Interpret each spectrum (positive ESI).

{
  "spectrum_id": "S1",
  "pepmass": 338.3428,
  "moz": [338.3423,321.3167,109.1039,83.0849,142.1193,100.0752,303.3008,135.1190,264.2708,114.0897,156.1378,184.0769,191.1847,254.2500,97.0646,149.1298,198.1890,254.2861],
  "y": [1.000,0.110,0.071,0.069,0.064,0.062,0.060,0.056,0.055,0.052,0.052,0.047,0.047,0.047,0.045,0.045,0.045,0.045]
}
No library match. No confident formula. Losses from the precursor: NH3 to 321.3167. Fragments with one fitting formula: 97.0646 C6H9O+, 83.0849 C6H11+. Eluted at 11.3 min.

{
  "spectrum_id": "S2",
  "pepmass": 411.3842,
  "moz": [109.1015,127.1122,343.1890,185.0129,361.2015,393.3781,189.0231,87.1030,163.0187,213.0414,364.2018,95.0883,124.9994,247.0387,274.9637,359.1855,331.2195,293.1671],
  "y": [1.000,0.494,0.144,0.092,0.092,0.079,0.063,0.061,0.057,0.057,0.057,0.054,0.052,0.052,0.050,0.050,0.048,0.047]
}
Best ion formula, uncertain: C26H51O3+. Likely class: Fatty Acyls. Eluted at 11.3 min.
Candidates for C26H50O3 [M+H]+, with the chance of each: 4-(oxolan-2-yl)butan-2-yl octadecanoate, CCCCCCCCCCCCCCCCCC(=O)OC(C)CCC1CCCO1: 0.08 | 6-(oxiran-2-yl)hexyl octadecanoate, CCCCCCCCCCCCCCCCCC(=O)OCCCCCCC1CO1: 0.08 | something else: 0.84
Fragment ions: 109.1015 C8H13+ | 127.1122 C8H15O+

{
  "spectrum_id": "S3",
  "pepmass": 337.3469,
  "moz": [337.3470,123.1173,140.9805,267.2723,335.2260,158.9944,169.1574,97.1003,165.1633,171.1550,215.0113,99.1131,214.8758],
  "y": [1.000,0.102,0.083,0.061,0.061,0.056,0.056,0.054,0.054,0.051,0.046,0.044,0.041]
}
Best ion formula, uncertain: C23H45O+. Another ion of the same compound would help confirm this. Eluted at 11.8 min.

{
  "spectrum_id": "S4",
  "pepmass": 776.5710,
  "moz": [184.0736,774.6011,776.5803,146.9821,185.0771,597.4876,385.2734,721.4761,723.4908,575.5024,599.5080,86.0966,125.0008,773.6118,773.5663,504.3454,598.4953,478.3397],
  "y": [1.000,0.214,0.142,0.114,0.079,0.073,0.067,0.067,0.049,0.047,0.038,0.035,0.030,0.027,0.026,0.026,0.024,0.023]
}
A weak lead: PC 34:2;O, C42H80NO9P, [M+H]+. What was isolated is the M+2 isotope of that ion. Eluted at 11.8 min.

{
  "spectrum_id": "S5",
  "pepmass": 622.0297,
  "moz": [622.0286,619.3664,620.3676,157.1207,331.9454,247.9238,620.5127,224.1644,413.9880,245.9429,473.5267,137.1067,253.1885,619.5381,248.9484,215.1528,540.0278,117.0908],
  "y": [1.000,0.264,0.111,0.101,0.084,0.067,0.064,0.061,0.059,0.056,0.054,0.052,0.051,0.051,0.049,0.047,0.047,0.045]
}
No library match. No confident formula. Fragments with one fitting formula: 137.1067 C8H13N2+, 117.0908 C6H13O2+. Eluted at 11.9 min.

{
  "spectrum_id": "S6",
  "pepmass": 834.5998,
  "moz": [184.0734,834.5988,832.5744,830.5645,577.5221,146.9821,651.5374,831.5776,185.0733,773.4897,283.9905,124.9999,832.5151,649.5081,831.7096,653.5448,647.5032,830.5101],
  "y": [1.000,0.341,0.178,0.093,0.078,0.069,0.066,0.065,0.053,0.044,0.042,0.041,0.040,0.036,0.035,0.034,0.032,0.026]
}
Ion C48H85NO8P+, likely [M+H]+ of C48H84NO8P; structure open. Likely class: Glycerophospholipids. Eluted at 12.0 min.
Fragment ions: 124.9999 C2H6O4P+ | 184.0734 C5H15NO4P+ | 834.5988 precursor

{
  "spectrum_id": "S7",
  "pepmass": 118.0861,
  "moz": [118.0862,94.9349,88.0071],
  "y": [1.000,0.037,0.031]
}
Composition C5H12NO2+; not identified further. A better scan would help confirm this. Eluted at 12.0 min.

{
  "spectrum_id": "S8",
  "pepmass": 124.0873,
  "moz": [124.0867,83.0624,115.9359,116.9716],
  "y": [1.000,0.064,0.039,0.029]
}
Composition C6H10N3+; not identified further. A better scan would help confirm this. Eluted at 12.1 min.

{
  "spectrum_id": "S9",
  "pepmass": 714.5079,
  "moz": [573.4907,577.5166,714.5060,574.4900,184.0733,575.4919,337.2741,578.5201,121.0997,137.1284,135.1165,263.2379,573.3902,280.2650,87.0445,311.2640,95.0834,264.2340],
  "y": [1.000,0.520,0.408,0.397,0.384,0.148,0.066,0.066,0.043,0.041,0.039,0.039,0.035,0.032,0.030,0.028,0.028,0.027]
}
Composition C39H73NO8P+; not identified further. Eluted at 12.3 min.

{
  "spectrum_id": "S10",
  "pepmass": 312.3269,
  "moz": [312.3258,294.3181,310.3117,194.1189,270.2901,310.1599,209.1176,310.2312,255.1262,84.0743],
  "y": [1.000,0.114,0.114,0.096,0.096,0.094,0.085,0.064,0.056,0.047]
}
Best ion formula, uncertain: C20H42NO+. A better scan would help confirm this. Eluted at 12.4 min.

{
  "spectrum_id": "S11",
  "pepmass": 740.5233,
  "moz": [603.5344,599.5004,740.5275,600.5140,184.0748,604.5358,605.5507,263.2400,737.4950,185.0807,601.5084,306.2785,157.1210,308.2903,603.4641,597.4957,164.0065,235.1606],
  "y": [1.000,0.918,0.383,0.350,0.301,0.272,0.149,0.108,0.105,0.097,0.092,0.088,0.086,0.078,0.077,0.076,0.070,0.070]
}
Best ion formula, uncertain: C41H75NO8P+. Eluted at 12.5 min.

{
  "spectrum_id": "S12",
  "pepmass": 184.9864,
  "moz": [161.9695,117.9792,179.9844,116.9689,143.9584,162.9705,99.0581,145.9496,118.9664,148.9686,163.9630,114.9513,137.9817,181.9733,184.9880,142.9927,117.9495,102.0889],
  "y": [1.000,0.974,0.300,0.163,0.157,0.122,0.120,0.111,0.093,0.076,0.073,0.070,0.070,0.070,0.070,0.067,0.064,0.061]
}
Likely inorganic or metal-containing ion. Eluted at 12.7 min.

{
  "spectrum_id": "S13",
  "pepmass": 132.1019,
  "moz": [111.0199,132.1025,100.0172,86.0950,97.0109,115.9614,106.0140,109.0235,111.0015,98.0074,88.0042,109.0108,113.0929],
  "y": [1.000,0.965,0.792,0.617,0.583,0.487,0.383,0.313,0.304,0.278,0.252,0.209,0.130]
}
Composition C6H14NO2+; not identified further. Much of the strong signal is not assigned to this ion. Eluted at 12.7 min.

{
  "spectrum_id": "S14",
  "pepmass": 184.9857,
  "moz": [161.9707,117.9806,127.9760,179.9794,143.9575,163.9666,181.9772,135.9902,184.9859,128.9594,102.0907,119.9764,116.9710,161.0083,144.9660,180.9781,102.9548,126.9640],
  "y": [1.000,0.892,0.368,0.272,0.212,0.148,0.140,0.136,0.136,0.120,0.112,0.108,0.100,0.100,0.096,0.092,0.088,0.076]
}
Likely inorganic or metal-containing ion. Eluted at 12.8 min.

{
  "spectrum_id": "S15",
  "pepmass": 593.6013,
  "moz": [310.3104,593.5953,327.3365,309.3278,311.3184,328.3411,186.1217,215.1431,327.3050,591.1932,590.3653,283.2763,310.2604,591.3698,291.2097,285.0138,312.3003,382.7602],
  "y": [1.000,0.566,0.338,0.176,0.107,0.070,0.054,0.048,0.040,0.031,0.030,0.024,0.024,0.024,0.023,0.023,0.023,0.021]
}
[M+H]+ of C38H76N2O2; probably CCCCCCCCCCCCCCCCCC(=O)NCCNC(=O)CCCCCCCCCCCCCCCCC or a near isomer. Likely class: Fatty Acyls. Eluted at 12.8 min.
Candidates for C38H76N2O2 [M+H]+, with the chance of each: CCCCCCCCCCCCCCCCCC(=O)NCCNC(=O)CCCCCCCCCCCCCCCCC: 0.73 | something else: 0.27
Fragment ions: 310.3104 C20H40NO+ | 327.3365 C20H43N2O+ | 593.5953 precursor

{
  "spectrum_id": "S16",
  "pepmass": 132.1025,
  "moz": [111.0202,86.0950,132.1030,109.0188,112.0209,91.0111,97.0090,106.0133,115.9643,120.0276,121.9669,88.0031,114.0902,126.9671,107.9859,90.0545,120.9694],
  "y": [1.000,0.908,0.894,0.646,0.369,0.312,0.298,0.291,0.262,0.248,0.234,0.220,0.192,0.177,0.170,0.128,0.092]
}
Composition C6H14NO2+; not identified further. Much of the strong signal is not assigned to this ion. Eluted at 12.8 min.

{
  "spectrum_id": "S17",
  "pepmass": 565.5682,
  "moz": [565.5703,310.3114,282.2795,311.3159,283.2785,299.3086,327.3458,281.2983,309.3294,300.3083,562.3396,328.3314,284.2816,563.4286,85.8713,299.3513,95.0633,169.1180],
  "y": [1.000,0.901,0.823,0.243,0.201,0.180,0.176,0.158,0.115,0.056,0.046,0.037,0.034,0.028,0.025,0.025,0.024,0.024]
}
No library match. Tentative formulas, best first: C36H73N2O2+ 0.15. Eluted at 12.9 min.

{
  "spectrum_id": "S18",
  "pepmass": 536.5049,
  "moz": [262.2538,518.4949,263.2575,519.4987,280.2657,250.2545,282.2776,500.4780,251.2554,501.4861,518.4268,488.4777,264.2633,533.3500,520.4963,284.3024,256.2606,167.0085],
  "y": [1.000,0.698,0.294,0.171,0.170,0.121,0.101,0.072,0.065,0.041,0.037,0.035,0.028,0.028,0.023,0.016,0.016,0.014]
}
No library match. Tentative formulas, best first: C34H66NO3+ 0.91. The first would be C34H65NO3 as [M+H]+. If C34H66NO3+: assigned ions: 518.4949 C34H64NO2+, 262.2538 C18H32N+. Losses from the precursor: H2O to 518.4949. Eluted at 12.9 min.

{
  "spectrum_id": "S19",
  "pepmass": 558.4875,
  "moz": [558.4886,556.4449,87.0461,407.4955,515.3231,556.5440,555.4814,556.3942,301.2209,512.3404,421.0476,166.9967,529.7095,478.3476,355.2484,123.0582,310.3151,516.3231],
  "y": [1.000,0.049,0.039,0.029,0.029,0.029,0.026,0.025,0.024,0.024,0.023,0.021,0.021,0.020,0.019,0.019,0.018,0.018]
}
Composition C34H65NNaO3+; not identified further. Another ion of the same compound would help confirm this. Eluted at 12.9 min.

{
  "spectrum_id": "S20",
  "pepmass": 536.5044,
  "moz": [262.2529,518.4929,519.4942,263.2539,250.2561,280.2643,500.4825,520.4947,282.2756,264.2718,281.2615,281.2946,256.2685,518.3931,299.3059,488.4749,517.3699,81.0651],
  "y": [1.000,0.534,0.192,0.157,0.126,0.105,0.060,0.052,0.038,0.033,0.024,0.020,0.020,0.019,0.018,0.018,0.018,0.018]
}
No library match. Tentative formulas, best first: C34H66NO3+ 0.95. The first would be C34H65NO3 as [M+H]+. If C34H66NO3+: assigned ions: 518.4929 C34H64NO2+, 500.4825 C34H62NO+, 280.2643 C18H34NO+, 262.2529 C18H32N+. Losses from the precursor: H2O to 518.4929. Eluted at 13.0 min.

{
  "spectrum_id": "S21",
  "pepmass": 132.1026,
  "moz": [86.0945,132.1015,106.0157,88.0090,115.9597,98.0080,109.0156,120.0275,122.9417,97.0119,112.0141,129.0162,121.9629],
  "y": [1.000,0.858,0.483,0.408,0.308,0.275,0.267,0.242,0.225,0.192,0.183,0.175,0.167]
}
Best ion formula, uncertain: C6H14NO2+. The call may need more than this one scan. Much of the strong signal is not assigned to this ion. Eluted at 13.0 min.

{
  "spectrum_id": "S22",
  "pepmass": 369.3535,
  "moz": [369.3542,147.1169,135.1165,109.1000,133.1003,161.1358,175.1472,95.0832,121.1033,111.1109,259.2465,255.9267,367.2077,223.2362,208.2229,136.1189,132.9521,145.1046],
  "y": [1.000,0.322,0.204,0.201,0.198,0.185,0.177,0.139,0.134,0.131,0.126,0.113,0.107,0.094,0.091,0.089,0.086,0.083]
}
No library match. No confident formula. Fragments with one fitting formula: 147.1169 C11H15+, 135.1165 C10H15+. Eluted at 13.1 min.

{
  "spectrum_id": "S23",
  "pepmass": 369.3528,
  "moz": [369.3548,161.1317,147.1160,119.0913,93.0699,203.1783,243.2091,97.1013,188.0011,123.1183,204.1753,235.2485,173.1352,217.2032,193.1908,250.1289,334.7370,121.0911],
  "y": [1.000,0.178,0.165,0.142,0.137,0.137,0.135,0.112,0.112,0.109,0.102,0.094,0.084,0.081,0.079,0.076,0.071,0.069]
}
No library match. No confident formula. Fragments with one fitting formula: 97.1013 C7H13+, 93.0699 C7H9+. Eluted at 13.1 min.

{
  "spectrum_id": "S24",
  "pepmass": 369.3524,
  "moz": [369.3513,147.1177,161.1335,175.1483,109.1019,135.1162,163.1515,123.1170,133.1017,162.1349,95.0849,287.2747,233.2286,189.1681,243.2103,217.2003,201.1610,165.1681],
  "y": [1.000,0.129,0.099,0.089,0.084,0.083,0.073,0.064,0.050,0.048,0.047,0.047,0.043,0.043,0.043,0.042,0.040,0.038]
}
Composition C27H45+; not identified further. A better scan would help confirm this. Eluted at 13.1 min.

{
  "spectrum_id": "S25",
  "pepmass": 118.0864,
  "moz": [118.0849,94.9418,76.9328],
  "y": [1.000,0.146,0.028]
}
Best ion formula, uncertain: C5H12NO2+. Eluted at 13.2 min.

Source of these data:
Sample origin: Mus musculus
Acquired on: Bruker impact HD (Q-TOF)
Preparation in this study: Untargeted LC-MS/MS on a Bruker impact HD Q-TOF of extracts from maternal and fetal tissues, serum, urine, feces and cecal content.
Sample: material: fetal intestine; time: embryonic day 17.5
Study: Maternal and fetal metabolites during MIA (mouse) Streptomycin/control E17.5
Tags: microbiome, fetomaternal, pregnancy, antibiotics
